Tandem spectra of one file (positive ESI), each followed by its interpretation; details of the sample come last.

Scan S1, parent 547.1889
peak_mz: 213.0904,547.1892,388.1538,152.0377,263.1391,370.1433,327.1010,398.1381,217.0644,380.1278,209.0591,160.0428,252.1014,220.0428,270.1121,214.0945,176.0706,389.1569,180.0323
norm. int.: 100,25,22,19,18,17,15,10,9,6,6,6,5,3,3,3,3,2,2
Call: Ranked ion formulas (unconfirmed): C30H31N2O6S+ 0.47. tR 135 s.

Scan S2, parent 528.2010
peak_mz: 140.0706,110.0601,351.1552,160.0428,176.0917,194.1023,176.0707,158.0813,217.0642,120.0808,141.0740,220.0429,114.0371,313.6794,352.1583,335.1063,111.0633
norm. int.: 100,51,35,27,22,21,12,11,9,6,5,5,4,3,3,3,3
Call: Small ions: 158.0813 C7H12NO3+, 140.0706 C7H10NO2+, 120.0808 C8H10N+, 110.0601 C6H8NO+. Ranked ion formulas (unconfirmed): C23H34N3O9S+ 0.22. tR 142 s.

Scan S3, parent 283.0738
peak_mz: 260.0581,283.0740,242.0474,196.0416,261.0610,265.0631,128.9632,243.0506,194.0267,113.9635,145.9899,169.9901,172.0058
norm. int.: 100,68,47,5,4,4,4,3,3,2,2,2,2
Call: Reads as iron adduct ion (FeC11H19N2O3+). Estimated probability 0.51. tR 144 s.

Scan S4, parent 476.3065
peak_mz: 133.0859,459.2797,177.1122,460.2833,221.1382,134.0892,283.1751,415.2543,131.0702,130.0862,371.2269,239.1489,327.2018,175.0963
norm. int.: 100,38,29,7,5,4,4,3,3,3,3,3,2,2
assignment: C6H13O3+ (*CCOCCOCCO),C20H43O11+ (NH3 lost),C8H17O4+ (*CCOCCOCCOCCO),-,C10H21O5+ (*CCOCCOCCOCCOCCO),-,-,-,-,-,-,-,-,-
Call: Likely decaethylene glycol, OCCOCCOCCOCCOCCOCCOCCOCCOCCOCCO (C20H42O11, [M+NH4]+). Likely class: Organooxygen compounds. Estimated probability 0.87. tR 154 s.
Chance of each structure for C20H42O11 [M+NH4]+: decaethylene glycol, OCCOCCOCCOCCOCCOCCOCCOCCOCCOCCO, p=0.87; none of these, p=0.13

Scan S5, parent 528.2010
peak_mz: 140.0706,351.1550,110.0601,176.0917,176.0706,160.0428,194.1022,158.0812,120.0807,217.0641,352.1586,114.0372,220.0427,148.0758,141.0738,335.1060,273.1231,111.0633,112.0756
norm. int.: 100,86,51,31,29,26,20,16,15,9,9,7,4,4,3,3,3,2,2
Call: Small ions: 158.0812 C7H12NO3+, 140.0706 C7H10NO2+, 120.0807 C8H10N+, 110.0601 C6H8NO+. Commonly read as 120.0807 (phenylalanine immonium), though other structures fit. Ranked ion formulas (unconfirmed): C23H34N3O9S+ 0.21. tR 166 s.

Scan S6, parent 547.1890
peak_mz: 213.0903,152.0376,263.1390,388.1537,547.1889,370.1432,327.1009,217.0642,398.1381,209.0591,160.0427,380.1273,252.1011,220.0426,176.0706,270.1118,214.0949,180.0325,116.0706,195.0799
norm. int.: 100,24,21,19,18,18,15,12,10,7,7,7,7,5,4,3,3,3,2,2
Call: Ranked ion formulas (unconfirmed): C30H31N2O6S+ 0.23. tR 167 s.

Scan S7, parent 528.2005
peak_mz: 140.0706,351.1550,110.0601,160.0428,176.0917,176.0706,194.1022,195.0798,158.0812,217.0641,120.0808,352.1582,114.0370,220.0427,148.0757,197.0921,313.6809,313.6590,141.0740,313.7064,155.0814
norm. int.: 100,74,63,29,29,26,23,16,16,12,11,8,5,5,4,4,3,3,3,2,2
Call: Small ions: 158.0812 C7H12NO3+, 140.0706 C7H10NO2+, 120.0808 C8H10N+, 110.0601 C6H8NO+. Ranked ion formulas (unconfirmed): C23H34N3O9S+ 0.22. tR 171 s.

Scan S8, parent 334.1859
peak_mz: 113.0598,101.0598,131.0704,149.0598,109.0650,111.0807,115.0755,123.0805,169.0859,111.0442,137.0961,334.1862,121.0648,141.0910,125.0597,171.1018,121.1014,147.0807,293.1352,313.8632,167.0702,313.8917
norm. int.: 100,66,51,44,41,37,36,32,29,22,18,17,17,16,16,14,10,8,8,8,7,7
assignment: C6H9O2+,C5H9O2+,C6H11O3+,C9H9O2+,C7H9O+,C7H11O+,C6H11O2+,C8H11O+,C9H13O3+,C6H7O2+,C9H13O+,C15H28NO7+ precursor,C8H9O+,C8H13O2+,C7H9O2+,C9H15O3+,C9H13+,C10H11O+,-,-,C9H11O3+,-
Call: C15H28NO7+; most likely C15H24O7 as [M+NH4]+. No structure assigned. Estimated probability 0.86. tR 270 s.

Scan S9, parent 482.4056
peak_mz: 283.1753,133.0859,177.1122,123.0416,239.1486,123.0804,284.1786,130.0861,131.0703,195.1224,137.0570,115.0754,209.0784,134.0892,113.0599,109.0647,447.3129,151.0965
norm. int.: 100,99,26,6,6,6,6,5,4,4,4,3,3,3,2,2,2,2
assignment: C12H27O7+,-,-,-,C10H23O6+,C8H11O+,-,-,C6H11O3+,C8H19O5+,-,-,-,-,-,-,-,-
Call: C25H56NO7+; most likely C25H52O7 as [M+NH4]+. No structure assigned. Likely class: Organooxygen compounds. Estimated probability 0.89. tR 482 s.
Chance of each structure for C25H52O7 [M+NH4]+: CCCCCCCCCCCCCOCCOCCOCCOCCOCCOCCO, p=0.24; CCCCCCCCCCCC(C)OCCOCCOCCOCCOCCOCCO (in silico), p=0.08; none of these, p=0.68

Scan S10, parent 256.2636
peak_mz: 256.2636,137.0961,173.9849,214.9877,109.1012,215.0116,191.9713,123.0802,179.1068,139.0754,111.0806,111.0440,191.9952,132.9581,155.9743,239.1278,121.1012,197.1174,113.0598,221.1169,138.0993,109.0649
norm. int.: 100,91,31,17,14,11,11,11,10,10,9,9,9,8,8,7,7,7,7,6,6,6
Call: Unassigned. tR 489 s.

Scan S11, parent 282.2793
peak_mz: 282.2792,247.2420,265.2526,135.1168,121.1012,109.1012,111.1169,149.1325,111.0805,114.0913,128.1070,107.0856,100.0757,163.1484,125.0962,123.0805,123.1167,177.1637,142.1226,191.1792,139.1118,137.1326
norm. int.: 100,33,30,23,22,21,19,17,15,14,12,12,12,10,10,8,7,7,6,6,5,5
assignment: C18H36NO+ precursor,C18H31+ (H2O + NH3 lost),C18H33O+ (NH3 lost),C10H15+,C9H13+,C8H13+,C8H15+,C11H17+,C7H11O+,C6H12NO+,C7H14NO+,C8H11+,C5H10NO+,-,C8H13O+,C8H11O+,C9H15+,-,C8H16NO+,-,C9H15O+,C10H17+
Call: Tentatively the lipid FA 18:1 amide (C18H35NO, [M+H]+). Estimated probability 0.52. tR 493 s.

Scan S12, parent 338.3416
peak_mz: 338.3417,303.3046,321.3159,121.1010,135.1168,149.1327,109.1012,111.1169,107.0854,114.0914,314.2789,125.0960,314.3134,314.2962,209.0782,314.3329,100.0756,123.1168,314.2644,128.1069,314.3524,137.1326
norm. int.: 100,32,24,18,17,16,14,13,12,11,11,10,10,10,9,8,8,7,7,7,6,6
assignment: C22H44NO+ precursor,C22H39+ (H2O + NH3 lost),C22H41O+ (NH3 lost),C9H13+,C10H15+,C11H17+,C8H13+,C8H15+,C8H11+,C6H12NO+,-,C8H13O+,-,-,-,-,C5H10NO+,C9H15+,-,C7H14NO+,-,C10H17+
Call: Tentatively the lipid FA 22:1 amide (C22H43NO, [M+H]+). Estimated probability 0.58. tR 509 s.

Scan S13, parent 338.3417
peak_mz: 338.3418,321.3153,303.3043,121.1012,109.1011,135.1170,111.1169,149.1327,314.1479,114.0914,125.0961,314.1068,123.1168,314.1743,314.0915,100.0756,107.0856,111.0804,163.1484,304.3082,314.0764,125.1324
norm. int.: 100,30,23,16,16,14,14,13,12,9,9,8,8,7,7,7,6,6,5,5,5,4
assignment: C22H44NO+ precursor,C22H41O+ (NH3 lost),C22H39+ (H2O + NH3 lost),C9H13+,C8H13+,C10H15+,C8H15+,C11H17+,-,C6H12NO+,C8H13O+,-,C9H15+,-,-,C5H10NO+,C8H11+,C7H11O+,C12H19+,-,-,C9H17+
Call: Tentatively the lipid FA 22:1 amide (C22H43NO, [M+H]+). Estimated probability 0.53. tR 532 s.

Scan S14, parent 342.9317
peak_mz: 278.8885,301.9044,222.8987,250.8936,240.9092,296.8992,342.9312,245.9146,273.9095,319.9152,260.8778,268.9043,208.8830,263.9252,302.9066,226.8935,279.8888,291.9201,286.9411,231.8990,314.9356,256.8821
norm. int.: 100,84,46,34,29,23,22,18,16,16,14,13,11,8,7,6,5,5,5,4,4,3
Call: Likely inorganic or metal-containing ion. Estimated probability 0.80. tR 658 s.

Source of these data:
Source: Mus musculus
Acquired on: Q Exactive
Sample: material: primary neuronal culture; method: Q Exactive, C18 reverse phase, ESI positive, data-dependent MS/MS; extract: methanol-water (1:1), C18 fractions
Dataset: Mice neuronal culture C18-collected fractions
